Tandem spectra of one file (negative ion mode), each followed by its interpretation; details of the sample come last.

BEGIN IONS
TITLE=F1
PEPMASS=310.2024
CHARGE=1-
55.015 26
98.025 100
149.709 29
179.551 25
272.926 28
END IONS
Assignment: Best ion formula, uncertain: C17H28NO4-. Much of the strong signal is not assigned to this ion. Retention time: 23.6 min. Energy setting: 30.

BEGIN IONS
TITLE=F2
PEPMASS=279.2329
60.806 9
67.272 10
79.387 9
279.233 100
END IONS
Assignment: The ion is C18H31O2-. This scan alone may not settle the call. Retention time: 23.6 min. Energy setting: 30.

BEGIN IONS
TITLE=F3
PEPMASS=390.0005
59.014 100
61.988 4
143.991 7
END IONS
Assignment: Reads as salt cluster ion (C8H12NO11Na4-). The spectrum may be mixed. Retention time: 23.6 min. Energy setting: 30.

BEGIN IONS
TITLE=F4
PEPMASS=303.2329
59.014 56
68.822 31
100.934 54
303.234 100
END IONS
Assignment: The ion is C20H31O2-. This scan alone may not settle the call. Retention time: 23.6 min. Energy setting: 30.

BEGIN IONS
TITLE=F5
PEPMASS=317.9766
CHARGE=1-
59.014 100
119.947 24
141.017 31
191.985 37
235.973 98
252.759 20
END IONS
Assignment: Reads as salt cluster ion (C6H11NO8PNaK-). This scan alone may not settle the call. Retention time: 23.6 min. Energy setting: 30.

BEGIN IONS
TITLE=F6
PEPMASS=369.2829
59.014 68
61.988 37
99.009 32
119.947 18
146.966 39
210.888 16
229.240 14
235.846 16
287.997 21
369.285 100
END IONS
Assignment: Formula: undetermined. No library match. The spectrum may be mixed. Retention time: 23.7 min. Energy setting: 30.

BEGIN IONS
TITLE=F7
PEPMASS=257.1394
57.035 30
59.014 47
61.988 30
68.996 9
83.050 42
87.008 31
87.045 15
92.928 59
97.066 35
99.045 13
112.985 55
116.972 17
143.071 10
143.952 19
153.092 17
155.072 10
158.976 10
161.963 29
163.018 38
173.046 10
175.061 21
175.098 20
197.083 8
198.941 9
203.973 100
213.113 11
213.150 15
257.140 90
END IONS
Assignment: Best ion formula, uncertain: C13H21O5-. The spectrum may be mixed. Retention time: 23.7 min. Energy setting: 30.

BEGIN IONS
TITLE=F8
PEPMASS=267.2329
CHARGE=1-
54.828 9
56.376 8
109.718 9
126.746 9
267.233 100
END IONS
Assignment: Best ion formula, uncertain: C17H31O2-. This scan alone may not settle the call. Retention time: 23.7 min. Energy setting: 30.

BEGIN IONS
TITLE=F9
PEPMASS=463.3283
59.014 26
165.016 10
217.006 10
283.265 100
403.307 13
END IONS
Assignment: Best ion formula, uncertain: C24H47O8-. Another ion of the same compound would help confirm this. The spectrum may be mixed. Retention time: 23.7 min. Energy setting: 30.
Peak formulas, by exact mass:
59.014 C2H3O2-
283.265 C18H35O2- (loss of C6H12O6)
403.307 C22H43O6- (loss of C2H4O2)

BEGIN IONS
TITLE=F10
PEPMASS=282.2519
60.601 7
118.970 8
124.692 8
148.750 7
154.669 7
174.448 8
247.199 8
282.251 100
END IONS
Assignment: Best ion formula, uncertain: C18H33O2-. What was isolated is the M+1 isotope of that ion. Retention time: 23.7 min. Energy setting: 30.

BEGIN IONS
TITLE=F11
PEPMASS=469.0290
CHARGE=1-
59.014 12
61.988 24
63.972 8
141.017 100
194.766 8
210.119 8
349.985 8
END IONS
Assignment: Reads as salt cluster ion (C12H18O12Na5-). Retention time: 23.7 min. Energy setting: 30.

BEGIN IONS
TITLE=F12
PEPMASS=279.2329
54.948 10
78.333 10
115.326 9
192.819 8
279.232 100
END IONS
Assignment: The ion is C18H31O2-. This scan alone may not settle the call. Retention time: 23.7 min. Energy setting: 30.

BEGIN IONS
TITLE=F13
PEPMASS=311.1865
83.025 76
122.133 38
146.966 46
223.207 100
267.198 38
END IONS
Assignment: The ion is C17H27O5-. This scan alone may not settle the call. The spectrum may be mixed. Retention time: 23.7 min. Energy setting: 30.

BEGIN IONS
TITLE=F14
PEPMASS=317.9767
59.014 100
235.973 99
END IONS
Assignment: Reads as salt cluster ion (C6H11NO8PNaK-). Retention time: 23.7 min. Energy setting: 30.

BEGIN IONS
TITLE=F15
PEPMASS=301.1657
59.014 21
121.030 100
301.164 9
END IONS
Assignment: Best ion formula, uncertain: C15H25O6-. This scan alone may not settle the call. The spectrum may be mixed. Retention time: 23.7 min. Energy setting: 30.
Peak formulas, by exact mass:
59.014 C2H3O2-
121.030 C7H5O2- (loss of C8H20O4)
301.164 precursor

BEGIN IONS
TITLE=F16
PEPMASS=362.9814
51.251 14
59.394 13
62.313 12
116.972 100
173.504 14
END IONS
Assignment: Reads as salt cluster ion (C8H12O8ClNa4-). This scan alone may not settle the call. Retention time: 23.8 min. Energy setting: 30.

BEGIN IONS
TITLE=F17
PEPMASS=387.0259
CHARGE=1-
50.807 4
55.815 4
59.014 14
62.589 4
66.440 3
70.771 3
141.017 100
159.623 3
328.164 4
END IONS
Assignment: Reads as salt cluster ion (C10H15O10Na4-). This scan alone may not settle the call. Retention time: 23.8 min. Energy setting: 30.

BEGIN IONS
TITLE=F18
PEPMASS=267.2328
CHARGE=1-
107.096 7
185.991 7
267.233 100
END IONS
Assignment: Best ion formula, uncertain: C17H31O2-. This scan alone may not settle the call. Retention time: 23.8 min. Energy setting: 30.

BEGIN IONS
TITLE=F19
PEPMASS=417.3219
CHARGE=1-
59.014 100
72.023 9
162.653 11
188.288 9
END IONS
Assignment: The ion is C23H45O6-. This scan alone may not settle the call. Retention time: 23.8 min. Energy setting: 30.
Peak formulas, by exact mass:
59.014 C2H3O2-

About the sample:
Organism: Caenorhabditis elegans
Instrument: Thermo Orbitrap ID-X Tribrid
Preparation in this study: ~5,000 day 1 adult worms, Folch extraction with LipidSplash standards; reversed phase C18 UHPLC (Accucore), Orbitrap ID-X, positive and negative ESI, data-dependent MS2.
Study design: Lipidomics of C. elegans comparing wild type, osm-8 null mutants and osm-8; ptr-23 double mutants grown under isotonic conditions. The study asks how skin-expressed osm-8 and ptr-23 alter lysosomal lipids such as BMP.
Medium: NGM plates with OP50, 51 mM NaCl
Material: whole worms (day 1 adults)
Method: negative mode lipidomics, C18
Time: day 1 adult
Genotype: osm-8(dr170) mutant
Study: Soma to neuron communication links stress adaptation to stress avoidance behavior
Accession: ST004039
